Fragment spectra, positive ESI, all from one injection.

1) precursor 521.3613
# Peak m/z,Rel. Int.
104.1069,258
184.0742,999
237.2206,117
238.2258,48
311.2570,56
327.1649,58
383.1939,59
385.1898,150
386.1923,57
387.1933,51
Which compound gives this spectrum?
Small ions: 104.1069 C5H14NO+. Commonly read as 104.1069 (choline), though other structures fit. Candidate ion formulas, none certain: C26H53N2O6S+, score 0.23. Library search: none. Retention 458 s.

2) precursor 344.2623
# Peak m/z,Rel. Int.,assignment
87.0235,128,
95.0884,105,
101.0393,142,C8H5+
111.1148,93,
222.2190,81,
240.2678,999,C16H34N+
241.2694,166,
264.2658,86,
298.2577,272,
344.2590,305,C19H38NO2S+ precursor
Best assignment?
Best ion formula, uncertain: C19H38NO2S+. (p = 0.56). Retention 462 s.

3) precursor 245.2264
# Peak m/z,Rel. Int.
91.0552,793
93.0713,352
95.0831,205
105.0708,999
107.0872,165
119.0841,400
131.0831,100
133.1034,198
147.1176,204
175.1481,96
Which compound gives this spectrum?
Best ion formula, uncertain: C18H29+. Another ion of the same compound would help confirm this. Retention 471 s.

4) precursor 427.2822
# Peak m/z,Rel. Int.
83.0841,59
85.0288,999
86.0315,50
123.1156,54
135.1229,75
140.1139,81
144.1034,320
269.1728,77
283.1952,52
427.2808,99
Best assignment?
Small ions: 85.0288 C4H5O2+. Formula: undetermined. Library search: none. Retention 475 s.

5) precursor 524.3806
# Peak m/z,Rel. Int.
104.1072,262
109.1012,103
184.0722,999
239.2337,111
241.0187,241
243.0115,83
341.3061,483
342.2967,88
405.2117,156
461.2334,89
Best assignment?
Small ions: 109.1012 C8H13+, 104.1072 C5H14NO+. Commonly read as 104.1072 (choline), though other structures fit. Formula: undetermined. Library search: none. Retention 486 s.

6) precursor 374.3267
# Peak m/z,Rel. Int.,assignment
93.0700,578,C7H9+
95.0850,942,C7H11+
97.0998,281,
107.0852,795,C8H11+
109.1005,446,C8H13+
121.1019,865,C9H13+
135.1169,999,C10H15+
149.1324,362,C11H17+
265.2498,451,
339.2896,286,C21H39O3+ (H2O + NH3 lost)
What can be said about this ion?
Probably MG 18:1, C21H40O4, as [M+NH4]+. (p = 0.82). Retention 494 s.

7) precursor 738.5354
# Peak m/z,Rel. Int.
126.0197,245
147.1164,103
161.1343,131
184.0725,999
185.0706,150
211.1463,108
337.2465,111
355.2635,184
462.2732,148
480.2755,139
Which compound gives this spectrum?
Small ions: 147.1164 C11H15+. Formula: undetermined. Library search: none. Retention 605 s.

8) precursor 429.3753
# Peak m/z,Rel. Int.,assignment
136.0897,99,
137.0932,161,
149.0939,154,
164.0820,144,C10H12O2+•
165.0909,999,C10H13O2+
173.1326,110,C13H17+
175.1111,84,C12H15O+
177.0897,262,C11H13O2+
177.1284,97,
191.1065,94,C12H15O2+
Which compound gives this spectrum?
Composition C29H49O2+; not identified further. A better scan would help confirm this. (p = 0.94). Retention 666 s.

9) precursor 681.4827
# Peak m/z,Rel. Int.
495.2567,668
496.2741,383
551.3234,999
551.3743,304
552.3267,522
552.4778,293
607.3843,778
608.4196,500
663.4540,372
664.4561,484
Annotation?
Best ion formula, uncertain: C42H67NO4P+. The selected precursor is its M+1 isotope peak. Retention 704 s.

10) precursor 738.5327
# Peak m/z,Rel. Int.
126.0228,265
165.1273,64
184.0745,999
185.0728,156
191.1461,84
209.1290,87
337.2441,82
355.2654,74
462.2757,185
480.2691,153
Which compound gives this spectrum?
Formula: undetermined. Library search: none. Retention 791 s.

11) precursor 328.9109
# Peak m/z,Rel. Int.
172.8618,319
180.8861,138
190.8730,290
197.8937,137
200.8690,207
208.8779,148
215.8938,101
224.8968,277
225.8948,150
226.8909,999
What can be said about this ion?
Likely inorganic or metal-containing ion. A better scan would help confirm this. (p = 0.75). Retention 831 s.

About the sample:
Organism: Mus musculus
MS platform: maXis
Sample: treatment: gavage of Tyrosocholic acid; background: antibiotic treated (ampicillin, vancomycin, neomycin, metronidazole); extract: methanol-water (7:3); material: stomach; health: healthy; method: C18 reverse phase, ESI positive, maXis Impact HD
Dataset: Antibiotic Mice All Tissue
